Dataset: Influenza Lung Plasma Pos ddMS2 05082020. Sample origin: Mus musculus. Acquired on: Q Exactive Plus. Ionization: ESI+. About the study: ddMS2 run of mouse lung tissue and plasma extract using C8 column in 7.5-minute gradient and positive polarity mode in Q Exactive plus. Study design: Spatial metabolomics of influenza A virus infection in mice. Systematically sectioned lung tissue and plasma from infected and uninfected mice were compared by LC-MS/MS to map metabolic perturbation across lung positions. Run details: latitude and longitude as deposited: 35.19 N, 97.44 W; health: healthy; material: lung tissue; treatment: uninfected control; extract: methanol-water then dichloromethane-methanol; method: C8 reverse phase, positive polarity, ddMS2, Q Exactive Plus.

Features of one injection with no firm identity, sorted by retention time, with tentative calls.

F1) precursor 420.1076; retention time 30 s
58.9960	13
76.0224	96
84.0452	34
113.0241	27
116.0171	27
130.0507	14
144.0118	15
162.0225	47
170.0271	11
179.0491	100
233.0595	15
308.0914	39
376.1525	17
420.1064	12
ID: Ion C15H22N3O9S+, likely [M+H]+ of C15H21N3O9S; structure open. Class: Carboxylic acids and derivatives.
Peak formulas, by exact mass: 420.1064: C15H22N3O9S+ precursor; 308.0914: C10H18N3O6S+; 233.0595: C8H13N2O4S+; 179.0491: C5H11N2O3S+; 170.0271: C7H8NO2S+; 162.0225: C5H8NO3S+; 144.0118: C5H6NO2S+; 130.0507: C5H8NO3+; 116.0171: C4H6NOS+; 113.0241: C5H5O3+; 84.0452: C4H6NO+; 76.0224: C2H6NS+; 58.9960: C2H3S+

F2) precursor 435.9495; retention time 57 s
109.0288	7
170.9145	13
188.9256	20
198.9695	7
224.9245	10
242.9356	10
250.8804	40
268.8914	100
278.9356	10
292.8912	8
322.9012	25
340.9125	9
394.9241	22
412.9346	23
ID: Likely inorganic or metal-containing ion.

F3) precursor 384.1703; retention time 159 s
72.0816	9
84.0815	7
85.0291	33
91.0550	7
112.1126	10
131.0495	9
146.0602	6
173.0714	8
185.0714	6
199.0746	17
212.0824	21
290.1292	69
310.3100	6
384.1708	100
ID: Formula candidates: C24H22N3O2+ (score 0.54, explains 93%). The first would be C24H21N3O2 as [M+H]+. If C24H22N3O2+: fragments: 290.1292 C18H16N3O+, 212.0824 C12H10N3O+, 185.0714 C11H9N2O+, 173.0714 C10H9N2O+, 146.0602 C9H8NO+, 131.0495 C9H7O+, 91.0550 C7H7+, 85.0291 C4H5O2+, 84.0815 C5H10N+, 72.0816 C4H10N+.

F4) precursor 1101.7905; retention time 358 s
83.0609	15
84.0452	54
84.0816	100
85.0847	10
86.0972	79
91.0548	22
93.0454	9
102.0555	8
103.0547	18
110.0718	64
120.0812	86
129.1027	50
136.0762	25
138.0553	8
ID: Low-mass fragments fit 120.0812 C8H10N+, 110.0718 C5H8N3+, 103.0547 C8H7+, 102.0555 C4H8NO2+, 93.0454 C5H5N2+, 91.0548 C7H7+, 86.0972 C5H12N+, 84.0816 C5H10N+, 84.0452 C4H6NO+, 83.0609 C4H7N2+. Commonly read as 120.0812 (phenylalanine immonium), 110.0718 (histidine immonium), 91.0548 (benzyl or tropylium), though other structures fit.
